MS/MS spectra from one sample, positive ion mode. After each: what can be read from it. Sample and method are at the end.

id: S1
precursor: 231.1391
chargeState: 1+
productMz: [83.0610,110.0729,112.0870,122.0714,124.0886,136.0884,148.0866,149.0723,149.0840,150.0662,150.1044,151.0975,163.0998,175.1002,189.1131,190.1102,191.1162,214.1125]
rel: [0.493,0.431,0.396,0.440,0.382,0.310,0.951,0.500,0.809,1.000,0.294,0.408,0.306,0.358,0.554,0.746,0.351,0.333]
Neutral losses: NH3 to 214.1125. Fragments with one fitting formula: 112.0870 C5H10N3+, 83.0610 C4H7N2+. Observed at 453 s.

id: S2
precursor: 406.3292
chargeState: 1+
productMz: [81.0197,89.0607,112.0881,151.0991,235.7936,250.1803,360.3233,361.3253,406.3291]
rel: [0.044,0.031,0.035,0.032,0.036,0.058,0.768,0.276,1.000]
annotation: [null,null,null,null,null,null,"C22H43NNaO+",null,"C23H45NNaO3+ precursor"]
Ion formula probably C23H45NNaO3+. A better scan would help confirm this. Estimated probability 0.77. Observed at 446 s.

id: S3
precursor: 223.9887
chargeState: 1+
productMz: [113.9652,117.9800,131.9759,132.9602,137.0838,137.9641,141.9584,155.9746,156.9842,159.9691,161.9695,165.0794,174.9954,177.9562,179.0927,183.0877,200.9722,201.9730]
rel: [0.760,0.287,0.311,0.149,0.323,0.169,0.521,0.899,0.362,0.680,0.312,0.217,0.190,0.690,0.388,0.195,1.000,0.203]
Reads as inorganic or metal-containing ion. Estimated probability 0.80. Observed at 444 s.

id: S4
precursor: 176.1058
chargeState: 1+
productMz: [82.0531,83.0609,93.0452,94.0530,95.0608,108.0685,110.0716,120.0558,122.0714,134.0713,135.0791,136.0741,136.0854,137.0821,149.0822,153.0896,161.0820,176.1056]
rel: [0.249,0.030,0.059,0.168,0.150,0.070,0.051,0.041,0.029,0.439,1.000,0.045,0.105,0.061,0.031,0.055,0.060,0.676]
Fragments with one fitting formula: 134.0713 C7H8N3+, 110.0716 C5H8N3+. Observed at 450 s.

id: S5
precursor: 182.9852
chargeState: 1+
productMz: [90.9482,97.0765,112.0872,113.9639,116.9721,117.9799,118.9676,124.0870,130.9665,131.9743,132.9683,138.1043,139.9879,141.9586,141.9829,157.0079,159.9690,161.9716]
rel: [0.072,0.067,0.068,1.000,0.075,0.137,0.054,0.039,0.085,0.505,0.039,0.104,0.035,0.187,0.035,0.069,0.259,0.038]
Reads as inorganic or metal-containing ion. Estimated probability 0.80. Observed at 451 s.

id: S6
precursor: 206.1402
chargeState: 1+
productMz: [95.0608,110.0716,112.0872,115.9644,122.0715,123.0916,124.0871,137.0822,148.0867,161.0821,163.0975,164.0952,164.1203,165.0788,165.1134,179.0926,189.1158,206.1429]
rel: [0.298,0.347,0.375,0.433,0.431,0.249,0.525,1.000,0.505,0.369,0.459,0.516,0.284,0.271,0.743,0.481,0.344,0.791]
Neutral losses: C2H7N to 161.0821. Candidate ion formulas, none certain: C10H16N5+ (67% of fragment height). Under C10H16N5+: fragment formulas: 165.1134 C8H13N4+, 163.0975 C8H11N4+, 161.0821 C8H9N4+, 148.0867 C8H10N3+, 137.0822 C6H9N4+, 124.0871 C6H10N3+, 123.0916 C7H11N2+, 122.0715 C6H8N3+, 112.0872 C5H10N3+, 110.0716 C5H8N3+, 95.0608 C5H7N2+. Observed at 450 s.

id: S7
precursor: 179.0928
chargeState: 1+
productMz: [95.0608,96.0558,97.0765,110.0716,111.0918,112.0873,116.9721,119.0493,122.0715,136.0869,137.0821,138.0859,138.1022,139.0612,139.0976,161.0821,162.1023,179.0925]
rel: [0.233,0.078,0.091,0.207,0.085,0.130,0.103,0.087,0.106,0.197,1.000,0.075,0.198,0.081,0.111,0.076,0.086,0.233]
annotation: ["C5H7N2+","C4H6N3+","C5H9N2+","C5H8N3+","C6H11N2+","C5H10N3+",null,null,"C6H8N3+","C7H10N3+","C6H9N4+",null,null,"C5H7N4O+",null,"C8H9N4+",null,"C8H11N4O+ precursor"]
Likely formula C8H10N4O ([M+H]+, ion C8H11N4O+). Estimated probability 0.83. Observed at 451 s.

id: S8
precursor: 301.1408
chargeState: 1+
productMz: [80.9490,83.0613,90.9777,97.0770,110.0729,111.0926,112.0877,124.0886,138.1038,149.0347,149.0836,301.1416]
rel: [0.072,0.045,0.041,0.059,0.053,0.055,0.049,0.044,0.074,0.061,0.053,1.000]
Ion formula probably C16H22NaO4+. This ion alone may not settle the call. Observed at 454 s.

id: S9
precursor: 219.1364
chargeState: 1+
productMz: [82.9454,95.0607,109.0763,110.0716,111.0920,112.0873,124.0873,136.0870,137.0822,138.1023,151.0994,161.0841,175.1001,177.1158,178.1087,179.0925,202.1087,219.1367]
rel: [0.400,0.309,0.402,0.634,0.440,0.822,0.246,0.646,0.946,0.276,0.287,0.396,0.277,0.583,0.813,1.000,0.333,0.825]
The ion at 110.0716 would be the monomer if this is a proton-bound dimer. Fragments with one fitting formula: 138.1023 C7H12N3+, 136.0870 C7H10N3+, 124.0873 C6H10N3+, 112.0873 C5H10N3+, 111.0920 C6H11N2+, 110.0716 C5H8N3+. Observed at 449 s.

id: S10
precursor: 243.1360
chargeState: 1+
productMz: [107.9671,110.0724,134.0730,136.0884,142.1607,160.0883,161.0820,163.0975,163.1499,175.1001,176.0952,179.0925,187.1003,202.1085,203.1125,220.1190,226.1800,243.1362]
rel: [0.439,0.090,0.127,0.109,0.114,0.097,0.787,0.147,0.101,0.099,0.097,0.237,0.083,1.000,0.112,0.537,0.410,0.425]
Ion formula C12H15N6+; adduct and structure open. This ion alone may not settle the call. Observed at 446 s.

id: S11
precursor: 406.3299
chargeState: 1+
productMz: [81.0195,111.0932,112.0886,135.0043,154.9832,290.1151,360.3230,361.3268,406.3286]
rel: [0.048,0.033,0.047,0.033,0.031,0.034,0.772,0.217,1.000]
Ion formula probably C23H45NNaO3+. A better scan would help confirm this. Observed at 452 s.

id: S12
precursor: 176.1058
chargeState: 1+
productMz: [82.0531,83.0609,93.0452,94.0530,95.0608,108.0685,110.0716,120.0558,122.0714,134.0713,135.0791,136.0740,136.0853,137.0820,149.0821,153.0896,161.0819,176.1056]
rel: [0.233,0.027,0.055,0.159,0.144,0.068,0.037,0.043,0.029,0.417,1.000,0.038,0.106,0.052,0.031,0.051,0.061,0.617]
Fragments with one fitting formula: 134.0713 C7H8N3+. Observed at 444 s.

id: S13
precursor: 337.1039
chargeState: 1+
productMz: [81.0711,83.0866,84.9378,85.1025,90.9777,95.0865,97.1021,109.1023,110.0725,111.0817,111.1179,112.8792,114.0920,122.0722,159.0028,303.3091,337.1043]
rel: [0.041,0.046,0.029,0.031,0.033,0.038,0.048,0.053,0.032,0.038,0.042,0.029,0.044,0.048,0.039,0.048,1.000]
annotation: ["C6H9+","C6H11+",null,null,null,"C7H11+","C7H13+","C8H13+",null,"C7H11O+",null,null,null,"C8H10O+•",null,null,"C18H18NaO5+ precursor"]
Likely formula C18H18O5 ([M+Na]+, ion C18H18NaO5+). Estimated probability 0.73. Observed at 449 s.

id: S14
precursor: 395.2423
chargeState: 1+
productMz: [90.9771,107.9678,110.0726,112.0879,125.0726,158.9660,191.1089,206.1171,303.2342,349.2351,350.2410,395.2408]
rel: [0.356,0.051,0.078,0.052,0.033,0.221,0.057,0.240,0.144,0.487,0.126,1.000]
Ion formula probably C20H36NaO6+. Observed at 448 s.

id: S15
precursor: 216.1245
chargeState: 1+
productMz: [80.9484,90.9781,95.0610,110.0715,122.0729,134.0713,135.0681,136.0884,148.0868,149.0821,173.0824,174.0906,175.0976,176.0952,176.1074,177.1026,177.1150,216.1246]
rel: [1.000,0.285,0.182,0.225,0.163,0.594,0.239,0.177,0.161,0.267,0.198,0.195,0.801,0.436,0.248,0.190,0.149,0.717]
Ion formula probably C11H14N5+. This spectrum alone may not be enough to confirm it. Observed at 452 s.

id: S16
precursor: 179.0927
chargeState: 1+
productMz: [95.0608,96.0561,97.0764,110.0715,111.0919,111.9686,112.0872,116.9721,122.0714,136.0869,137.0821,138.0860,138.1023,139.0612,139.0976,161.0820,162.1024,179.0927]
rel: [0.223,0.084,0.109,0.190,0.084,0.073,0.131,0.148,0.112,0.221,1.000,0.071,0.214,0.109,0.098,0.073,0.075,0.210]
annotation: ["C5H7N2+","C4H6N3+","C5H9N2+","C5H8N3+","C6H11N2+",null,"C5H10N3+",null,"C6H8N3+","C7H10N3+","C6H9N4+",null,null,"C5H7N4O+",null,"C8H9N4+",null,"C8H11N4O+ precursor"]
Likely formula C8H10N4O ([M+H]+, ion C8H11N4O+). Estimated probability 0.83. Observed at 445 s.

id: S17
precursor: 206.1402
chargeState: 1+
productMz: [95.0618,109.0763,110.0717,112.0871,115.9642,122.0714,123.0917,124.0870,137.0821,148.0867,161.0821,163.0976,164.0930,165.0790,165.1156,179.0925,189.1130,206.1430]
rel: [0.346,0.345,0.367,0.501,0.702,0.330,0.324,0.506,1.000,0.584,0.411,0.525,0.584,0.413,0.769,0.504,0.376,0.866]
Neutral losses: C3H6 to 164.0930, C2H7N to 161.0821. Fragments with one fitting formula: 148.0867 C8H10N3+, 124.0870 C6H10N3+, 123.0917 C7H11N2+, 122.0714 C6H8N3+, 112.0871 C5H10N3+, 110.0717 C5H8N3+, 109.0763 C6H9N2+. Observed at 444 s.

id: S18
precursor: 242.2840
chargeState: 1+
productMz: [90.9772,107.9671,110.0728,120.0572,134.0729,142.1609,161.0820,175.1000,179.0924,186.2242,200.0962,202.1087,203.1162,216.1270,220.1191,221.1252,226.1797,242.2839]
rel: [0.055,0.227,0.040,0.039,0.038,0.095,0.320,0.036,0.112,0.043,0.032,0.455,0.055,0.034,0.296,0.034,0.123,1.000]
Ion formula probably C16H36N+. Some main peaks are unassigned, so the spectrum may be mixed. Observed at 451 s.

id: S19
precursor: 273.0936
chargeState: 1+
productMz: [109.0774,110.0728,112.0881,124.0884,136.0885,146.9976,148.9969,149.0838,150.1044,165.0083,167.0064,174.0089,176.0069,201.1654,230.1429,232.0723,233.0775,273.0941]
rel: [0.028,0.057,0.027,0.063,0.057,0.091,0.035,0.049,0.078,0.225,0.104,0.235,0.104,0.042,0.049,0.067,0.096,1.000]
No annotation. Observed at 450 s.

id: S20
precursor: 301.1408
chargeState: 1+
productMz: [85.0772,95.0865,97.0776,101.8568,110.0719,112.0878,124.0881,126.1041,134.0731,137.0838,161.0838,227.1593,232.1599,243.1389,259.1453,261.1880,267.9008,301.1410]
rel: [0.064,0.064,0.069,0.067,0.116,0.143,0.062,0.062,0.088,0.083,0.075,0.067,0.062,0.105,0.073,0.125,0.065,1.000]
Ion formula C16H22NaO4+; adduct and structure open. This ion alone may not settle the call. Observed at 448 s.

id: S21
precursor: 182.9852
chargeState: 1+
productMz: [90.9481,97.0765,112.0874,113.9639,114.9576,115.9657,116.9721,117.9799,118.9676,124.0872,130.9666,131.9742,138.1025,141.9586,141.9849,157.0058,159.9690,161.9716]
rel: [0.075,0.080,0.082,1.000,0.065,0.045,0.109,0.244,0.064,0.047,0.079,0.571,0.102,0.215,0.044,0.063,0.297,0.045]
Reads as inorganic or metal-containing ion. Estimated probability 0.80. Observed at 445 s.

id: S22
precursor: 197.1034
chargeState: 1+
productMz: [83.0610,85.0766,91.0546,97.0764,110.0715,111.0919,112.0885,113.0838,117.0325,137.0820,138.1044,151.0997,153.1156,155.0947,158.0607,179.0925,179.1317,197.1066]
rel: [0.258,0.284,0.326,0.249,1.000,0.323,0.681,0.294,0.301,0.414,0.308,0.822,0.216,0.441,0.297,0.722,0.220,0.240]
annotation: ["C4H7N2+","C4H9N2+",null,"C5H9N2+","C5H8N3+","C6H11N2+",null,null,null,"C6H9N4+",null,null,null,null,null,"C8H11N4O+",null,null]
Likely formula C8H12N4O2 ([M+H]+, ion C8H13N4O2+). Estimated probability 0.83. Observed at 454 s.
Possible structures for C8H12N4O2 [M+H]+ (probability): 2-acetamido-3-(1H-imidazol-5-yl)propanamide, CC(=O)NC(Cc1cnc[nH]1)C(N)=O 0.09; N-acetyl-2-amino-3-(1H-imidazol-5-yl)propanamide, CC(=O)NC(=O)C(N)Cc1cnc[nH]1 0.06; CC(=N)NC(Cc1cnc[nH]1)C(=O)O (in silico) 0.03; other 0.82

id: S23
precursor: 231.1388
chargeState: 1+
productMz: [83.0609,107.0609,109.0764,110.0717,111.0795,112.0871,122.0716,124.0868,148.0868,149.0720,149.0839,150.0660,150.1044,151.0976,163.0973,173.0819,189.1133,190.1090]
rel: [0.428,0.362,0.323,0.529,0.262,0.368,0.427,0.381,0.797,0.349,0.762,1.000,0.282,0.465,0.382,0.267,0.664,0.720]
Fragments with one fitting formula: 124.0868 C6H10N3+, 112.0871 C5H10N3+, 110.0717 C5H8N3+, 109.0764 C6H9N2+, 83.0609 C4H7N2+. Observed at 446 s.

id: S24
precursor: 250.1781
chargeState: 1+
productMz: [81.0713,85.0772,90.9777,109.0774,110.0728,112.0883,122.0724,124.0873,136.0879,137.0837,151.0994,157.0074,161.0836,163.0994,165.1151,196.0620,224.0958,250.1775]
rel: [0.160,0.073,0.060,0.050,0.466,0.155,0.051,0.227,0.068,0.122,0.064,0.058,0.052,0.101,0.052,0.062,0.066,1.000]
Unknown. Observed at 452 s.

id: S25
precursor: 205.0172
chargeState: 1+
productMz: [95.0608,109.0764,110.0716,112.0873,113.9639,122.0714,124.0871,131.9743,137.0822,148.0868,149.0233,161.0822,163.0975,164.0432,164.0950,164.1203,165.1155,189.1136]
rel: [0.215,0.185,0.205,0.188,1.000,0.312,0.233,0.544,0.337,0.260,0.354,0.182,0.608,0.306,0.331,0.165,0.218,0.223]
No annotation. Observed at 449 s.

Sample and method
Source given for the study: drinking fountain
Mass spectrometer: Q Exactive
Preparation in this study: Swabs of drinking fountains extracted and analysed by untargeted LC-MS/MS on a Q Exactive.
Material: drinking fountain swab
Setting: public drinking fountain
Study: Wide MS Course Human Habitat Group 5
Repository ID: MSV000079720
